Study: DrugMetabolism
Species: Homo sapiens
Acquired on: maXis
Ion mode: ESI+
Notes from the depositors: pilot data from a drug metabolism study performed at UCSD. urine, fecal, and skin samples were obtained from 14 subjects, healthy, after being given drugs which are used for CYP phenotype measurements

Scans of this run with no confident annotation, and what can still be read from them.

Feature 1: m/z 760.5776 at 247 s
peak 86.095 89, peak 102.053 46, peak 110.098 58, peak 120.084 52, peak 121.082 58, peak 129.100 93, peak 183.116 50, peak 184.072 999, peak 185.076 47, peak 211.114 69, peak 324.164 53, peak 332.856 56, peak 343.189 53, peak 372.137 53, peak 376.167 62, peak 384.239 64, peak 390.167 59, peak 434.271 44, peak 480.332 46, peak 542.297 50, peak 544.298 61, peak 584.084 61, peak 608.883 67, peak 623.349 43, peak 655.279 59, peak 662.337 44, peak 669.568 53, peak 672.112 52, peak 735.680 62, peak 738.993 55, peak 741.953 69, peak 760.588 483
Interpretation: A weak lead: PC 34:1, C42H82NO8P, [M+H]+.

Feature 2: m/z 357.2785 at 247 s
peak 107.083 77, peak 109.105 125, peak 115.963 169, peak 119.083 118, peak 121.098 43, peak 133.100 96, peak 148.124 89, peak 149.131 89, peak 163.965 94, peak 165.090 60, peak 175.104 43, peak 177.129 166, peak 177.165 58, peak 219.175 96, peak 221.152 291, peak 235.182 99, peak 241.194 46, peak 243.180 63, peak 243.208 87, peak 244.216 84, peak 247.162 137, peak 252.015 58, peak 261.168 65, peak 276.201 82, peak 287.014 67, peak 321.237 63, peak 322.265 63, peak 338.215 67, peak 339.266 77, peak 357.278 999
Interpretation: Mass differences fit H2O to 339.266. Tentative composition C24H37O2+.

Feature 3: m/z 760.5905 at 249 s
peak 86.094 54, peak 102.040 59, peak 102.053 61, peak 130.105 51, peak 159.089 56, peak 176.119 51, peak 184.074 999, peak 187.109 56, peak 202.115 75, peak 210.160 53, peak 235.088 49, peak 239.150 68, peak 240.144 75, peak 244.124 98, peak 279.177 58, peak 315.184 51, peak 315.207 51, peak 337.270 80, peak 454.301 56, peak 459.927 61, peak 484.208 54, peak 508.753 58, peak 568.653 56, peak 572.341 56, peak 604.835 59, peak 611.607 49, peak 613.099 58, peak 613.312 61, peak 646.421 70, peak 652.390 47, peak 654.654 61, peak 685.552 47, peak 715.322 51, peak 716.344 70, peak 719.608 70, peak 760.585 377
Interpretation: A weak lead: PC 34:1, C42H82NO8P, [M+H]+. This scan alone may not settle the call.

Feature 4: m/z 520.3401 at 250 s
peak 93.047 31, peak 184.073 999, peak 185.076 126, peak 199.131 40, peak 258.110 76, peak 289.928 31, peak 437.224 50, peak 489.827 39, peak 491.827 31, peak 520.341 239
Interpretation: A weak lead: LPC 18:2, C26H50NO7P, [M+H]+.

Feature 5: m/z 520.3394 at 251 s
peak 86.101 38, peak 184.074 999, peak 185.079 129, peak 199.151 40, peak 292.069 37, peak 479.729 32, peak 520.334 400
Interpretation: Likely the lipid LPC 18:2 (C26H50NO7P, [M+H]+).

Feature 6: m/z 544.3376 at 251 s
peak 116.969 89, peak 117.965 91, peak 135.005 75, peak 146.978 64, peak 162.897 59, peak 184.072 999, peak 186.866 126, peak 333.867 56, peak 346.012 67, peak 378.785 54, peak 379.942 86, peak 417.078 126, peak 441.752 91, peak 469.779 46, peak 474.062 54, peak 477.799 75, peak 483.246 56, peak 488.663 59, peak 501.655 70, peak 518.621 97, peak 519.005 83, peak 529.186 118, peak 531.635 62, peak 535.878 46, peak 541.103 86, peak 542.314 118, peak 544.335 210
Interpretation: A weak lead: LPC 20:4, C28H50NO7P, [M+H]+. This scan alone may not settle the call.

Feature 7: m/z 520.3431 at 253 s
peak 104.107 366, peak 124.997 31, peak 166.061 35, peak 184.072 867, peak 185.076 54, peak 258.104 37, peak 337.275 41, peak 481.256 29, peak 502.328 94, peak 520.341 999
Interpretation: Mass differences fit H2O to 502.328. C26H51NO7P+; most likely C26H50NO7P as [M+H]+. No structure assigned. Class: Glycerophospholipids.

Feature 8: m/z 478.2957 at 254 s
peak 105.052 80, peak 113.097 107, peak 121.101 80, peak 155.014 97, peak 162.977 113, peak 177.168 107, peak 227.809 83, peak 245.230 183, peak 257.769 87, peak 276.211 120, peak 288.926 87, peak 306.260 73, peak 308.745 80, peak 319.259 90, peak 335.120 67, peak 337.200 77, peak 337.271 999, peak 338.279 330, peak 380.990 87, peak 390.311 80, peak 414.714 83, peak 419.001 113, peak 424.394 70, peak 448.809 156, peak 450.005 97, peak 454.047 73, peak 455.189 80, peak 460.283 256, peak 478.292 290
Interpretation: Mass differences fit H2O to 460.283. Likely the lipid LPE 18:2 (C23H44NO7P, [M+H]+).

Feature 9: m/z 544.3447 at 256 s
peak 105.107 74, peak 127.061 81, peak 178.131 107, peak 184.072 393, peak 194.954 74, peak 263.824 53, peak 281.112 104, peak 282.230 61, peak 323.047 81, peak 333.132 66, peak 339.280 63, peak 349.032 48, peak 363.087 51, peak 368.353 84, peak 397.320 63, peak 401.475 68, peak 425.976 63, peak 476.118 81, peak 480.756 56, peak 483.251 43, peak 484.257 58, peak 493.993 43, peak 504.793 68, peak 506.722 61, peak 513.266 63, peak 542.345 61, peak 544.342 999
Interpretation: Composition C28H51NO7P+; not identified further. This scan alone may not settle the call.

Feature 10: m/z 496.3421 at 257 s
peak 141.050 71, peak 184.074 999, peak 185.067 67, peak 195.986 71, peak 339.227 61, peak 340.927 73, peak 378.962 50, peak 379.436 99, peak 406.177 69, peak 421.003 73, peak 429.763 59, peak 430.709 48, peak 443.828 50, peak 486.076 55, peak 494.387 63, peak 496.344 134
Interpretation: Composition C24H51NO7P+; not identified further. This scan alone may not settle the call.

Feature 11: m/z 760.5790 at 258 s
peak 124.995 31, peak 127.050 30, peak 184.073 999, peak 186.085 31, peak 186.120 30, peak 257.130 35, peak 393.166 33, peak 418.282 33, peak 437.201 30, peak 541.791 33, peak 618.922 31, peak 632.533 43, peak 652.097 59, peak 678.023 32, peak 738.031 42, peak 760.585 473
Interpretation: Likely the lipid PC 34:1 (C42H82NO8P, [M+H]+).

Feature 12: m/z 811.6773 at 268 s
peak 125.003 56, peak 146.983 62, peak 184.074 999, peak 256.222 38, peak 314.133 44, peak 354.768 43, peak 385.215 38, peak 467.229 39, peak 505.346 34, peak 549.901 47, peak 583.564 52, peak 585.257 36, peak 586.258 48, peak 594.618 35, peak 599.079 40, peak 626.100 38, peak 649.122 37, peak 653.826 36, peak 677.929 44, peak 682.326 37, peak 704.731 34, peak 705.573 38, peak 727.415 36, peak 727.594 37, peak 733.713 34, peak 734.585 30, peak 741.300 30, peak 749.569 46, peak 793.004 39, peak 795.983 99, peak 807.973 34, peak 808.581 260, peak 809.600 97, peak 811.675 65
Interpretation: C47H92N2O6P+; most likely C47H91N2O6P as [M+H]+. No structure assigned. This scan alone may not settle the call.

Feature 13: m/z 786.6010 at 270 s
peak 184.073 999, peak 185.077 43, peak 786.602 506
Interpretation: Tentative composition C44H85NO8P+.

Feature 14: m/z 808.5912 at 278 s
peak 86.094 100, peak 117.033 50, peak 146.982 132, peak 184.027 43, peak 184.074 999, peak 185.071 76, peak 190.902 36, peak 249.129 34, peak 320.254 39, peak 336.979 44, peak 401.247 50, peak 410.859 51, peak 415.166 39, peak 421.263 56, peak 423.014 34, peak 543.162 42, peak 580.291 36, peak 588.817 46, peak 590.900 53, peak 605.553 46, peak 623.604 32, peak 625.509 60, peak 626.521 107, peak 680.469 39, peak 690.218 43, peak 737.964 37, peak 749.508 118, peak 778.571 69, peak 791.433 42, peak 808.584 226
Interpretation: C46H83NO8P+; most likely C46H82NO8P as [M+H]+. No structure assigned. Class: Glycerophospholipids.

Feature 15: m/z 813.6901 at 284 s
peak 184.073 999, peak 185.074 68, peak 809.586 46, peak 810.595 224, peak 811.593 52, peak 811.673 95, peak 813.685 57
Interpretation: Tentative composition C47H94N2O6P+.

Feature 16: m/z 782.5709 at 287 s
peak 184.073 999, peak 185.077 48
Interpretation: Tentative composition C42H82NNaO8P+. Class: Glycerophospholipids. Another ion of the same compound would help confirm this.
